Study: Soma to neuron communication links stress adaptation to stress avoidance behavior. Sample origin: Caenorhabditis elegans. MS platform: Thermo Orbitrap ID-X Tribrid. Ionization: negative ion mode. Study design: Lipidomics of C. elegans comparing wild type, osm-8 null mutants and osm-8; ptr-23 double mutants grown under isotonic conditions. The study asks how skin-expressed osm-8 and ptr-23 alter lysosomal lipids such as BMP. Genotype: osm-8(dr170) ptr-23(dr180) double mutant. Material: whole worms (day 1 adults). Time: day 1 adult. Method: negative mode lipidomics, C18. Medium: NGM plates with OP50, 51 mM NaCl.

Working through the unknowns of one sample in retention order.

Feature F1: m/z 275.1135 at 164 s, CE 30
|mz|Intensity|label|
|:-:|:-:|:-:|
|59.0139|100|C2H3O2-|
|87.0092|71|C3H3O3-|
|143.0718|46|C7H11O3-|
|184.2088|43||
|57.0345|42|C3H5O-|
|258.7890|37||
|205.1438|37||
|165.1741|35||
Interpretation: Ion formula C12H19O7-; adduct and structure open. A better scan would help confirm this. The spectrum may be mixed.

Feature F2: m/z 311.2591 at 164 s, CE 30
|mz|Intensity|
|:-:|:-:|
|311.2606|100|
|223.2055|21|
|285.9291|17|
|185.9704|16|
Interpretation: Ion formula C19H35O3-; adduct and structure open. A better scan would help confirm this. The spectrum may be mixed.

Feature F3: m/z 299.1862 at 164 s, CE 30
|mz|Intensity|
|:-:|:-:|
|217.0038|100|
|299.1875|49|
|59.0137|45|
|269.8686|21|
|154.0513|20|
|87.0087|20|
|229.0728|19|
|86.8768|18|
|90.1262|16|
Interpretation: Tentative composition C16H27O5-. A better scan would help confirm this. The spectrum may be mixed.
